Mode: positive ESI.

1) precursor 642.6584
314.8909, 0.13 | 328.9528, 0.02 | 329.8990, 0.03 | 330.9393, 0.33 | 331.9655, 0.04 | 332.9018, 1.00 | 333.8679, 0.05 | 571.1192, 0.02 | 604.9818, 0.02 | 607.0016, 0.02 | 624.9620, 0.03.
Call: Reads as inorganic or metal-containing ion. Confidence 0.65. RT 3.3 min.

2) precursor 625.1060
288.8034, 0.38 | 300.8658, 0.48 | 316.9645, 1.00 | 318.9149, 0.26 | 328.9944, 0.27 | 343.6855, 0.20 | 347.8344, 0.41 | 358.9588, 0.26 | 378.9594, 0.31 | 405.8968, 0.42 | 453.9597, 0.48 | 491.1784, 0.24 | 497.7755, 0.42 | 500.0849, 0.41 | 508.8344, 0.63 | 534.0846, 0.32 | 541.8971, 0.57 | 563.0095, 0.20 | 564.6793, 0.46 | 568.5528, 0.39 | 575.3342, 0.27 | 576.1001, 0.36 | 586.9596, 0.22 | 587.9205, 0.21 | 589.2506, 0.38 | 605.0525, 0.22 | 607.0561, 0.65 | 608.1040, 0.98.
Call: Reads as inorganic or metal-containing ion. Confidence 0.65. RT 3.7 min.

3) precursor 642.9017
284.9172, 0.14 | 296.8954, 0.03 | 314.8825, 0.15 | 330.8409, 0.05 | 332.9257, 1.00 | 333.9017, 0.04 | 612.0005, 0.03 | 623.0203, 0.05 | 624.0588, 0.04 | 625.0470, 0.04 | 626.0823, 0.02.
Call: Reads as inorganic or metal-containing ion. Confidence 0.65. RT 4.2 min.

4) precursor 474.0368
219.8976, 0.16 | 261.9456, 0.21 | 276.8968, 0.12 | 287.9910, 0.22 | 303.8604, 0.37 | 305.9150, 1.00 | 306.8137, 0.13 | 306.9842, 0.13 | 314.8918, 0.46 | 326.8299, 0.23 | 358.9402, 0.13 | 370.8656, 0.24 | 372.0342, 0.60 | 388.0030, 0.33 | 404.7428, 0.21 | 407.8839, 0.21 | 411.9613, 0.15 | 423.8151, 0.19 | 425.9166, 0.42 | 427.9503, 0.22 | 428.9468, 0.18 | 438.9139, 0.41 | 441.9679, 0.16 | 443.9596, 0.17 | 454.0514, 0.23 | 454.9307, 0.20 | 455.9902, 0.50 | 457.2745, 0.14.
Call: Reads as inorganic or metal-containing ion. Confidence 0.65. RT 4.4 min.

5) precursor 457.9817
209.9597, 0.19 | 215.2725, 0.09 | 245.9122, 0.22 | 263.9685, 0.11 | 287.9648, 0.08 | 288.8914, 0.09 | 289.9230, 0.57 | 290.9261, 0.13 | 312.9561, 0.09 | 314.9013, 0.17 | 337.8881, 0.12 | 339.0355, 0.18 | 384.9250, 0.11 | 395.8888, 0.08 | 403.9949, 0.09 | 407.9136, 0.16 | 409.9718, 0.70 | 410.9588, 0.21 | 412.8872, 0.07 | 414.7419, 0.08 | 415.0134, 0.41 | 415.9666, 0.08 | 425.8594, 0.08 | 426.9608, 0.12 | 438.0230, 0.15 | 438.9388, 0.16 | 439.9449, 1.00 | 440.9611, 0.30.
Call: Reads as inorganic or metal-containing ion. Confidence 0.65. RT 4.7 min.

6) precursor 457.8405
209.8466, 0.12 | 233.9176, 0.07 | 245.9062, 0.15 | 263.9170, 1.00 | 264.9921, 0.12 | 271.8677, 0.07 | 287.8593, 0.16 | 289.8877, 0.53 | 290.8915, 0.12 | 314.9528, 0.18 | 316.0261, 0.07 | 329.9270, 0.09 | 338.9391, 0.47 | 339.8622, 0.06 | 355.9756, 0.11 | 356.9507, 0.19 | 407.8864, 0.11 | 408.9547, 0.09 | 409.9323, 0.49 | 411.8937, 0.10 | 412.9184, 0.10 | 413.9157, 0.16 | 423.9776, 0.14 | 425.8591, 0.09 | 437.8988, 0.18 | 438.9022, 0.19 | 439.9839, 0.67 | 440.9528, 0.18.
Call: Reads as inorganic or metal-containing ion. Confidence 0.65. RT 4.9 min.

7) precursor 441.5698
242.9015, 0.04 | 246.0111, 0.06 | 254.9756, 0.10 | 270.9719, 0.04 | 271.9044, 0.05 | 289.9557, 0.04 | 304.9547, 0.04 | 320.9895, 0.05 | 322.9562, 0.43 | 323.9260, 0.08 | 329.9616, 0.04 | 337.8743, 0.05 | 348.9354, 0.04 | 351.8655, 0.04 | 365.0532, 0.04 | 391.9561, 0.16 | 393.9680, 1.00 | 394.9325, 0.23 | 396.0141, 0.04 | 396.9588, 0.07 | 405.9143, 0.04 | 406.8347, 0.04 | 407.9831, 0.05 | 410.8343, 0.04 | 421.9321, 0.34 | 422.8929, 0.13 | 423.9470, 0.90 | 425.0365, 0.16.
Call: Reads as inorganic or metal-containing ion. Confidence 0.65. RT 5.8 min.

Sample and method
Sample origin: Fungi
Acquired on: amaZon X
Study design: Crude extracts of many fungal strains isolated from plant root endosphere were profiled by UPLC-ESI-MS/MS for chemotaxonomy. Each run is a different strain in pure culture.
Preparation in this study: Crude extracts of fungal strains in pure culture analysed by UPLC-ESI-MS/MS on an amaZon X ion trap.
Run details: method: UPLC-ESI-MS/MS, amaZon X; setting: root endosphere isolate; material: crude extract of pure fungal culture
Data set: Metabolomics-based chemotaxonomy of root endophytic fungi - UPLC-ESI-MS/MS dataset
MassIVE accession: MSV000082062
